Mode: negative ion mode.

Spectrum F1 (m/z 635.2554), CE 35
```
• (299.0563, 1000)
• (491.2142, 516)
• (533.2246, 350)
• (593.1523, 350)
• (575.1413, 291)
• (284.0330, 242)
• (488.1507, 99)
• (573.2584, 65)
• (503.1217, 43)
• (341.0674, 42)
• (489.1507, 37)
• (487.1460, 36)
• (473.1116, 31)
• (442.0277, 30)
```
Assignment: Ion formula probably C28H43O16-. RT = 3096 s.
Peak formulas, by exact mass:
533.2246 C24H37O13-
491.2142 C22H35O12-
341.0674 C18H13O7-
299.0563 C16H11O6-
284.0330 C15H8O6-•

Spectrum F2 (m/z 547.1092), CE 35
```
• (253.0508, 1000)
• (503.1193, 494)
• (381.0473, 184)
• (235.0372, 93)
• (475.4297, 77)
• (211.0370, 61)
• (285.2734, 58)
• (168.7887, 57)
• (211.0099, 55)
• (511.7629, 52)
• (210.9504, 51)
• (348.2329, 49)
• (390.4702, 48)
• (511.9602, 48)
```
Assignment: Ion formula probably C25H23O14-. RT = 3085 s.
Peak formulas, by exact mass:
503.1193 C24H23O12-
381.0473 C16H13O11-
253.0508 C15H9O4-
211.0099 C5H7O9-

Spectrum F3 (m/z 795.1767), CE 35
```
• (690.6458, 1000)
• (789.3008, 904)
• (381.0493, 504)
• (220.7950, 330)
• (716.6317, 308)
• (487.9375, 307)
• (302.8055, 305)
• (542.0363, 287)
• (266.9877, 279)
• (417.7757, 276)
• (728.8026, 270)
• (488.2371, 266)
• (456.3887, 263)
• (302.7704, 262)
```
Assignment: Ion formula probably C38H35O19-. A better scan would help confirm this. Much of the strong signal is not assigned to this ion. RT = 3197 s

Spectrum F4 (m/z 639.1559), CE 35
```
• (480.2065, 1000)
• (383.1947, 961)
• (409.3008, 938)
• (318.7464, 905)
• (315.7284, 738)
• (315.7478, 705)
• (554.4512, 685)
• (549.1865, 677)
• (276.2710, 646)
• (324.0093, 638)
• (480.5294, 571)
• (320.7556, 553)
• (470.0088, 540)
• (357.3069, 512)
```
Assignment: Ion formula C28H31O17-; adduct and structure open. A better scan would help confirm this. Much of the strong signal is not assigned to this ion. RT = 2850 s

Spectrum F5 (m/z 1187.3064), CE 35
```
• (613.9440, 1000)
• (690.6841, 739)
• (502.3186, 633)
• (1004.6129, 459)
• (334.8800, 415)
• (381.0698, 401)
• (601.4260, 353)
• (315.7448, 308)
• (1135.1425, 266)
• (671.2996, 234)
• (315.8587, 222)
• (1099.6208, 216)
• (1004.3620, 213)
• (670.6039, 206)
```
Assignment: Ion formula C54H59O30-; adduct and structure open. Another ion of the same compound would help confirm this. Much of the strong signal is not assigned to this ion. RT = 2846 s

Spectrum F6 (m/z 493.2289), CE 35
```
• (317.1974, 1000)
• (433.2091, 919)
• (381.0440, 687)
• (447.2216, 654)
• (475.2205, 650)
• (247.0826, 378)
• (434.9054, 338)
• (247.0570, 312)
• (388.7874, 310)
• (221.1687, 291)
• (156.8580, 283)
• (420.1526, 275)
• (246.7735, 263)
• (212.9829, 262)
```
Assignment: Ion formula probably C22H37O12-. RT = 3127 s

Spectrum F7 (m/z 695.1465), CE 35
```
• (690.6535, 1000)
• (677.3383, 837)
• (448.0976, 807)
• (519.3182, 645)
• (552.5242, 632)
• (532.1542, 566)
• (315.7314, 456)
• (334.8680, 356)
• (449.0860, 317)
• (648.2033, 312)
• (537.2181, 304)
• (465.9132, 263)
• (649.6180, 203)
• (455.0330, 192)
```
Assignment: Ion formula probably C30H31O19-. Much of the strong signal is not assigned to this ion. RT = 2876 s

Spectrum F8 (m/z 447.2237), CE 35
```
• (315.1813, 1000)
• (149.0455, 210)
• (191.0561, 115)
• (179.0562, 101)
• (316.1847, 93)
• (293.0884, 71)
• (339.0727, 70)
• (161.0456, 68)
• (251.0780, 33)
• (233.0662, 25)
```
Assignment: [M-H]- of C21H36O10; a weak lead is CC1(C)C2CCC(COC3OC(COC4OCC(O)(CO)C4O)C(O)C(O)C3O)C1C2 or something close to it. RT = 3175 s.
Possible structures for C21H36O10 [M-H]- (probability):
CC1(C)C2CCC1(C)C(OC1OC(COC3OCC(O)(CO)C3O)C(O)C(O)C1O)C2 (6%)
CC1(C)C2CCC(COC3OC(COC4OCC(O)(CO)C4O)C(O)C(O)C3O)C1C2 (5%)
Linalyl beta-vicianoside, C=CC(C)(CCC=C(C)C)OC1OC(COC2OCC(O)C(O)C2O)C(O)C(O)C1O (4%)
other (85%)
Peak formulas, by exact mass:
315.1813 C16H27O6-
293.0884 C11H17O9-
191.0561 C7H11O6-
179.0562 C6H11O6-
161.0456 C6H9O5-
149.0455 C5H9O5-

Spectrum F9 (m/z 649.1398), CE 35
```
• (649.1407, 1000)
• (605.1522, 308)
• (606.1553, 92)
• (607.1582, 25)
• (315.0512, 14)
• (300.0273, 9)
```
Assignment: Ion formula probably C29H29O17-. RT = 2860 s.
Possible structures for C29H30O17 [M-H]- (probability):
Malonylapiin, O=C(O)CC(=O)OCC1OC(Oc2cc(O)c3c(=O)cc(-c4ccc(O)cc4)oc3c2)C(OC2OCC(O)(CO)C2O)C(O)C1O (8%)
Apigenin 7-O-(6''-malonyl-apiosyl-glucoside), O=C(O)CC(=O)OCC1OC(OCC2OC(Oc3cc(O)c4c(=O)cc(-c5ccc(O)cc5)oc4c3)C(O)C(O)C2O)C(O)C1O (4%)
other (88%)
Peak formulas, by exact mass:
649.1407 precursor
605.1522 C28H29O15-
315.0512 C16H11O7-

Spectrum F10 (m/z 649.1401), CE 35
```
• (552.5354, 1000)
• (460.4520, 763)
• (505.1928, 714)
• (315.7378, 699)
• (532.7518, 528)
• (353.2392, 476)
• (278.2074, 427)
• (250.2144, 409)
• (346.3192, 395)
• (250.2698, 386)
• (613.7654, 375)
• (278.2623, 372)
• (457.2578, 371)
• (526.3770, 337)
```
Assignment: Ion formula probably C29H29O17-. A better scan would help confirm this. Much of the strong signal is not assigned to this ion. RT = 2890 s

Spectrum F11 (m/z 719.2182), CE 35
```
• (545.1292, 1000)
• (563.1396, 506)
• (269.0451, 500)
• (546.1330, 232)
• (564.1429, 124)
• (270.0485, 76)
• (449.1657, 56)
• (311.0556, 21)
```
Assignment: C34H39O17-; most likely C34H40O17 as [M-H]-. No structure assigned. RT = 3154 s.
Peak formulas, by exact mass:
563.1396 C26H27O14-
545.1292 C26H25O13-
449.1657 C19H29O12-
269.0451 C15H9O5-

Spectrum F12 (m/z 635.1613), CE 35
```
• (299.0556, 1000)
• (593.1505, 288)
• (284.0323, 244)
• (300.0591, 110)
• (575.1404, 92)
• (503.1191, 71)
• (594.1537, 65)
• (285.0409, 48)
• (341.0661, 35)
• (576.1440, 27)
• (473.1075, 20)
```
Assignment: [M-H]- of C29H32O16; a weak lead is COc1ccc(-c2cc(=O)c3c(O)cc(OC4OC(COC(C)=O)C(O)C(O)C4OC4OCC(O)(CO)C4O)cc3o2)cc1O or something close to it. RT = 2949 s.
Peak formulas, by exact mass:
593.1505 C27H29O15-
575.1404 C27H27O14-
503.1191 C24H23O12-
299.0556 C16H11O6-
285.0409 C15H9O6-
284.0323 C15H8O6-•

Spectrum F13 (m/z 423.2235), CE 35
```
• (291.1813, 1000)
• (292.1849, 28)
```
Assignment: C19H35O10-; most likely C19H36O10 as [M-H]-. No structure assigned. RT = 3244 s.
Possible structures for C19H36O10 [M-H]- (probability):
CCCCCCCCOC1OC(COC2OCC(O)C(O)C2O)C(O)C(O)C1O (10%)
CCCCCCCCOC1OC(CO)C(O)C(O)C1OC1OCC(O)C(O)C1O (4%)
other (86%)
Peak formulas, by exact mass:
291.1813 C14H27O6-

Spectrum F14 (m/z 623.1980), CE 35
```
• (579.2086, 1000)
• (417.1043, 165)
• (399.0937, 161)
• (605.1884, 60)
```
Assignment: Ion formula probably C29H35O15-. RT = 3248 s.
Peak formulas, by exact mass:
605.1884 C29H33O14-
579.2086 C28H35O13-
417.1043 C17H21O12-
399.0937 C17H19O11-

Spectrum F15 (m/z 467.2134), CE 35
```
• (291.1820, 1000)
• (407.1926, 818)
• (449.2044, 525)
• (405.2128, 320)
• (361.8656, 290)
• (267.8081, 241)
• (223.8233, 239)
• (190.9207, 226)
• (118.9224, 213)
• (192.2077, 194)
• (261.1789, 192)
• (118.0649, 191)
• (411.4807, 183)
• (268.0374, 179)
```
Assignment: Ion formula probably C20H35O12-. Much of the strong signal is not assigned to this ion. RT = 3032 s

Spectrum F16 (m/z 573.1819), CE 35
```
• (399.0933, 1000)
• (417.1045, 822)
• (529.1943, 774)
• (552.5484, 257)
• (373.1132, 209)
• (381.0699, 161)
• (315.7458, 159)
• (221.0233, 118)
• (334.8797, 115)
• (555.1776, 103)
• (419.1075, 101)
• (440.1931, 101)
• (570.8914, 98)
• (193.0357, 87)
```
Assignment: Ion formula probably C25H33O15-. RT = 2880 s.
Peak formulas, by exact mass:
529.1943 C24H33O13-
417.1045 C17H21O12-
399.0933 C17H19O11-
373.1132 C16H21O10-
193.0357 C6H9O7-

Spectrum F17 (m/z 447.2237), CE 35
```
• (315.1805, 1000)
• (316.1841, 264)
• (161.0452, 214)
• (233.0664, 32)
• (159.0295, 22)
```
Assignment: [M-H]- of C21H36O10; a weak lead is CC1(C)C2CCC(COC3OC(COC4OCC(O)(CO)C4O)C(O)C(O)C3O)C1C2 or something close to it. RT = 3125 s.
Possible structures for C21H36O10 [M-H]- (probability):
CC1(C)C2CCC1(C)C(OC1OC(COC3OCC(O)(CO)C3O)C(O)C(O)C1O)C2 (6%)
CC1(C)C2CCC(COC3OC(COC4OCC(O)(CO)C4O)C(O)C(O)C3O)C1C2 (5%)
Linalyl beta-vicianoside, C=CC(C)(CCC=C(C)C)OC1OC(COC2OCC(O)C(O)C2O)C(O)C(O)C1O (4%)
other (85%)
Peak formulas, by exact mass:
315.1805 C16H27O6-
161.0452 C6H9O5-

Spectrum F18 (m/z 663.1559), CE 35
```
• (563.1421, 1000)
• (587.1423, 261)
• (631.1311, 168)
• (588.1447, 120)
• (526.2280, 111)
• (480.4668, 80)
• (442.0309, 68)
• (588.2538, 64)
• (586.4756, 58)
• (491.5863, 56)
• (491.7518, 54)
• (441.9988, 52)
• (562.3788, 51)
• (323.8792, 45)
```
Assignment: Ion formula probably C30H31O17-. RT = 3182 s.
Peak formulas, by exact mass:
631.1311 C29H27O16-
587.1423 C28H27O14-
563.1421 C26H27O14-

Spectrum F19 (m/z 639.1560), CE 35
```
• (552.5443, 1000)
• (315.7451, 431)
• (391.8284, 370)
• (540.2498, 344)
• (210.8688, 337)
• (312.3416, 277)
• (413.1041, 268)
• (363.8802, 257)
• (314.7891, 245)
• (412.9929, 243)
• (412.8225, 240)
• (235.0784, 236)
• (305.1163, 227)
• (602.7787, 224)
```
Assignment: Ion formula probably C28H31O17-. Much of the strong signal is not assigned to this ion. RT = 2807 s

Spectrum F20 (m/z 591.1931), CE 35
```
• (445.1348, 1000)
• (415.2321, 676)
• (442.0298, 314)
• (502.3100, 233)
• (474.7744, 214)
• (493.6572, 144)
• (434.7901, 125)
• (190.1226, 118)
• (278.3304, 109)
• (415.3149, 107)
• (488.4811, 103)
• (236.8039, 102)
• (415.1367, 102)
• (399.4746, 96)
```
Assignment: Ion formula probably C25H35O16-. RT = 3104 s

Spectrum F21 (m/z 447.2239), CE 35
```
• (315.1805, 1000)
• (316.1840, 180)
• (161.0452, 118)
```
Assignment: [M-H]- of C21H36O10; a weak lead is CC1(C)C2CCC(COC3OC(COC4OCC(O)(CO)C4O)C(O)C(O)C3O)C1C2 or something close to it. RT = 3022 s.
Possible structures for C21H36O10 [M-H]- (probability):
CC1(C)C2CCC1(C)C(OC1OC(COC3OCC(O)(CO)C3O)C(O)C(O)C1O)C2 (6%)
CC1(C)C2CCC(COC3OC(COC4OCC(O)(CO)C4O)C(O)C(O)C3O)C1C2 (5%)
Linalyl beta-vicianoside, C=CC(C)(CCC=C(C)C)OC1OC(COC2OCC(O)C(O)C2O)C(O)C(O)C1O (4%)
other (85%)
Peak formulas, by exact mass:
315.1805 C16H27O6-
161.0452 C6H9O5-

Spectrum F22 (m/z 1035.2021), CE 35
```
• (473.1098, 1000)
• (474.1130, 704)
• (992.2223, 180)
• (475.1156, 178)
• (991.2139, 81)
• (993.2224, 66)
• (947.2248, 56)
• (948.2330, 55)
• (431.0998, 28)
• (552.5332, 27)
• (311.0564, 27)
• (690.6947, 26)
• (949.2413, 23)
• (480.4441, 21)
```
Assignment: Ion formula probably C48H43O26-. A better scan would help confirm this. RT = 3040 s.
Peak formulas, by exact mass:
991.2139 C47H43O24-
947.2248 C46H43O22-
474.1130 C30H18O6-•
473.1098 C23H21O11-

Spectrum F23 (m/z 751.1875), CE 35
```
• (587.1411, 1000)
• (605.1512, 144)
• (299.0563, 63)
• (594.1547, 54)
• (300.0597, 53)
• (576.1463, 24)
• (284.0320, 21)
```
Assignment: C37H35O17-; most likely C37H36O17 as [M-H]-. No structure assigned. RT = 3201 s.
Peak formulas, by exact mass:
605.1512 C28H29O15-
587.1411 C28H27O14-
299.0563 C16H11O6-

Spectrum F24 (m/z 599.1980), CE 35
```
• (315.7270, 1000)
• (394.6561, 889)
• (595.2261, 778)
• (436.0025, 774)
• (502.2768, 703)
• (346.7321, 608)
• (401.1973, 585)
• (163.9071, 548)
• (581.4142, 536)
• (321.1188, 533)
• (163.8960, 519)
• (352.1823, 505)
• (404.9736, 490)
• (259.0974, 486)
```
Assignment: Ion formula probably C27H35O15-. Much of the strong signal is not assigned to this ion. RT = 3131 s

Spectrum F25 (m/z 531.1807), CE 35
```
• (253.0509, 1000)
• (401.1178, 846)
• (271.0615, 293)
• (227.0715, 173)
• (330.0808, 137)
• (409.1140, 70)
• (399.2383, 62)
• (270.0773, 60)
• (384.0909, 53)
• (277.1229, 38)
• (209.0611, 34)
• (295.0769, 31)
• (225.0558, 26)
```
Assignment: Unknown. RT = 3194 s

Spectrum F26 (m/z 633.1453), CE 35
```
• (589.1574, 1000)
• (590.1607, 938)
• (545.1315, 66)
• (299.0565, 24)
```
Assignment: Ion formula probably C29H29O16-. RT = 3233 s.
Peak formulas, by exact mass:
589.1574 C28H29O14-
545.1315 C26H25O13-

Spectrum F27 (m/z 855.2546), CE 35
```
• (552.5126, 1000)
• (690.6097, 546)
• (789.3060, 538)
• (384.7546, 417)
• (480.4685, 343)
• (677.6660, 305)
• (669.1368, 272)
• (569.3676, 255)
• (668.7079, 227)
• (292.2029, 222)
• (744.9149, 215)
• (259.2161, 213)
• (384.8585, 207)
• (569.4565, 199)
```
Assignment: Ion formula probably C38H47O22-. A better scan would help confirm this. Much of the strong signal is not assigned to this ion. RT = 2983 s

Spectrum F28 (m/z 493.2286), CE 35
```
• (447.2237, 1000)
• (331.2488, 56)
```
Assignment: Mass differences fit CH2O2 to 447.2237. Formula candidates: C22H37O12-, score 0.90; C26H39O5P2-, score 0.09. Under C22H37O12-: fragment formulas: 447.2237 C21H35O10-, 331.2488 C18H35O5-. RT = 3208 s

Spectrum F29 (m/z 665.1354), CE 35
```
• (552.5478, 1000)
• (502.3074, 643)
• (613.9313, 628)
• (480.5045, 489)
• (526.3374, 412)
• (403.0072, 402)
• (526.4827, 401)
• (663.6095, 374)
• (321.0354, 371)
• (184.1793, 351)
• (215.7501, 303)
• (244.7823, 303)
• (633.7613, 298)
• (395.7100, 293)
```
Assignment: Ion formula probably C29H29O18-. A better scan would help confirm this. Much of the strong signal is not assigned to this ion. RT = 2821 s

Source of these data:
Listed for the study as a whole: Petroselinum crispum, blank sample
Instrument: LTQ-FT (Thermo Fisher Scientific)
Run details: organism: Petroselinum crispum; cultivar: Paramount; tissue: shoot
Data set: LC-MS analysis of parsley
